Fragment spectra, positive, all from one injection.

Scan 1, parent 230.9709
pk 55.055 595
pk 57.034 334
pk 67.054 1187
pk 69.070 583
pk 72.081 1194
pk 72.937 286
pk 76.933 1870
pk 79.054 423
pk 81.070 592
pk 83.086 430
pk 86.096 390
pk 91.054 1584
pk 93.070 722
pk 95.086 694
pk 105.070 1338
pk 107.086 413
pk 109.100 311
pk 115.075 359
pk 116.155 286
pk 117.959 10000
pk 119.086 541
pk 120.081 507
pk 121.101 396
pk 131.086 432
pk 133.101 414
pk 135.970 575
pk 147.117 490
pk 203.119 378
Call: No formula scored well. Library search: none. Eluted at 0.2 min.

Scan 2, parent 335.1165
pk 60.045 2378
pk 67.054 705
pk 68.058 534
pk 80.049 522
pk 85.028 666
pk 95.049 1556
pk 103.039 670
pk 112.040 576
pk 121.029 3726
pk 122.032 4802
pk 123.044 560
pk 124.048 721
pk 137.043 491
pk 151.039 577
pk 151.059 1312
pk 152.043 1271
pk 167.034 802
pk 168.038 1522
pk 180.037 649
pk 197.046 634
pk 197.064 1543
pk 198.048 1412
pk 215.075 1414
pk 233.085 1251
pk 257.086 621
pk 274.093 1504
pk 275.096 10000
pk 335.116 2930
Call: Neutral losses: C2H4O2 to 275.096. By mass alone: 123.044 C7H7O2+, 112.040 C5H6NO2+, 103.039 C4H7O3+, 95.049 C6H7O+, 85.028 C4H5O2+, 80.049 C5H6N+, 67.054 C5H7+, 60.045 C2H6NO+. No formula scored well. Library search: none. Eluted at 2.2 min.

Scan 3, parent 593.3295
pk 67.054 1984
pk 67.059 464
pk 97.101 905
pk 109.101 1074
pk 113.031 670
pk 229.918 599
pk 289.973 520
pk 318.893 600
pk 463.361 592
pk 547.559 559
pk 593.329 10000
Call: Tentative composition C27H54KO11+. Another ion of the same compound would help confirm this. Eluted at 3.0 min.

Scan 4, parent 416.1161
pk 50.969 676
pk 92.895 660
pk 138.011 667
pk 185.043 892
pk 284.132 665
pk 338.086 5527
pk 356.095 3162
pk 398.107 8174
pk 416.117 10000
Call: Likely formula C15H23NO11 ([M+Na]+, ion C15H23NNaO11+). Eluted at 3.3 min.

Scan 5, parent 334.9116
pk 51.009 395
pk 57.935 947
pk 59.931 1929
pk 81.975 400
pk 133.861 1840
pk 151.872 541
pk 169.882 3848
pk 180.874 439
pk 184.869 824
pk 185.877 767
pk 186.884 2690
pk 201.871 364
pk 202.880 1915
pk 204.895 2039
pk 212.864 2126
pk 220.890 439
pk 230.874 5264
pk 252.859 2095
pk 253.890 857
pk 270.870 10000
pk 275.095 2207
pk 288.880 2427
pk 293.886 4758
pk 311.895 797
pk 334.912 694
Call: Likely inorganic or metal-containing ion. Estimated probability 0.80. Eluted at 5.8 min.

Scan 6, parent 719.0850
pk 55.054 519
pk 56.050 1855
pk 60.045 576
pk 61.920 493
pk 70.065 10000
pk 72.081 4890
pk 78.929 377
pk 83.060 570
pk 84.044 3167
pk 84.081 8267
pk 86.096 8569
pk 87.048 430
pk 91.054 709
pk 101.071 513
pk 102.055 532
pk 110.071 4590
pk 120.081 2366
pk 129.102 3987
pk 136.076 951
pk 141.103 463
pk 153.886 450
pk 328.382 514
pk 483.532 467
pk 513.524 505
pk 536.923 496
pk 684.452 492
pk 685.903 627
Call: By mass alone: 136.076 C8H10NO+, 129.102 C6H13N2O+, 120.081 C8H10N+, 110.071 C5H8N3+, 102.055 C4H8NO2+, 101.071 C4H9N2O+, 91.054 C7H7+, 86.096 C5H12N+, 84.081 C5H10N+, 84.044 C4H6NO+, 83.060 C4H7N2+, 72.081 C4H10N+, 70.065 C4H8N+, 60.045 C2H6NO+, 56.050 C3H6N+, 55.054 C4H7+. No formula scored well. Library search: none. Eluted at 6.0 min.

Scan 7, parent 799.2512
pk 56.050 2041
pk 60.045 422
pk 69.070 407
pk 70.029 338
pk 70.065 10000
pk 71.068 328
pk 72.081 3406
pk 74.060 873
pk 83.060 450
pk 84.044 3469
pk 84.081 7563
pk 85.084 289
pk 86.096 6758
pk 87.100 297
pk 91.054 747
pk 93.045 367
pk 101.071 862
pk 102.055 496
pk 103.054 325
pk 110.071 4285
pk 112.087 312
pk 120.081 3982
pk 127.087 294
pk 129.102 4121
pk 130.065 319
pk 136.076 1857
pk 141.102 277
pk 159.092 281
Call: By mass alone: 136.076 C8H10NO+, 129.102 C6H13N2O+, 120.081 C8H10N+, 110.071 C5H8N3+, 101.071 C4H9N2O+, 91.054 C7H7+, 86.096 C5H12N+, 84.081 C5H10N+, 84.044 C4H6NO+, 74.060 C3H8NO+, 72.081 C4H10N+, 70.065 C4H8N+, 56.050 C3H6N+. No formula scored well. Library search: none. Eluted at 6.1 min.

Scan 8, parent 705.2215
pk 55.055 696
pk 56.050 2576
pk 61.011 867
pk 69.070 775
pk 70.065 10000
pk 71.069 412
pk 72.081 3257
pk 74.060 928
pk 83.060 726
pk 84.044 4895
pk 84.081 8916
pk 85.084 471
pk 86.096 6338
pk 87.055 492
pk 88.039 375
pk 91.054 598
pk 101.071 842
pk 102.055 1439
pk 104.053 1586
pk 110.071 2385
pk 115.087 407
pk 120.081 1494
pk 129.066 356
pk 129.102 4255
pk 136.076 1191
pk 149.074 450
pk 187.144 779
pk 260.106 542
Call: By mass alone: 136.076 C8H10NO+, 129.102 C6H13N2O+, 120.081 C8H10N+, 110.071 C5H8N3+, 102.055 C4H8NO2+, 101.071 C4H9N2O+, 91.054 C7H7+, 86.096 C5H12N+, 84.081 C5H10N+, 84.044 C4H6NO+, 83.060 C4H7N2+, 74.060 C3H8NO+, 72.081 C4H10N+, 70.065 C4H8N+, 69.070 C5H9+, 56.050 C3H6N+, 55.055 C4H7+. No formula scored well. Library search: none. Eluted at 6.1 min.

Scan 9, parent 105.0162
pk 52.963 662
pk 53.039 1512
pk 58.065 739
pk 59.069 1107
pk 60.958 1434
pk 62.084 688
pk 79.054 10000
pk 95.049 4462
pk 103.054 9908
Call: No formula scored well. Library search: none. Eluted at 6.1 min.

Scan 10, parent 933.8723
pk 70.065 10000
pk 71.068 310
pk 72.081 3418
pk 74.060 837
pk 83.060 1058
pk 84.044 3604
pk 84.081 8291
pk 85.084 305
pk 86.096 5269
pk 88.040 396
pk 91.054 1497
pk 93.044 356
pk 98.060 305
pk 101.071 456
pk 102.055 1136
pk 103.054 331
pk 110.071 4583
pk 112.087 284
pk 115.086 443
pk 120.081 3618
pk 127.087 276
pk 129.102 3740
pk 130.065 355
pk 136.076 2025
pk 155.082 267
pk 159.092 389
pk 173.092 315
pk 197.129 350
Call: By mass alone: 136.076 C8H10NO+, 129.102 C6H13N2O+, 120.081 C8H10N+, 110.071 C5H8N3+, 102.055 C4H8NO2+, 91.054 C7H7+, 86.096 C5H12N+, 84.081 C5H10N+, 84.044 C4H6NO+, 83.060 C4H7N2+, 74.060 C3H8NO+, 72.081 C4H10N+, 70.065 C4H8N+. No formula scored well. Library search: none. Eluted at 6.1 min.

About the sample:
MS platform: Q Exactive
Study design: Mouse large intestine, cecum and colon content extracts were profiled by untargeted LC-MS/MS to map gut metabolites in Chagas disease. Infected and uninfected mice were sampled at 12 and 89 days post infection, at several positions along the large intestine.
Run type: blank
Method: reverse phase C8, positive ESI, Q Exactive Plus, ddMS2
Data set: Mice GIMap Large-Intestine Positive
MassIVE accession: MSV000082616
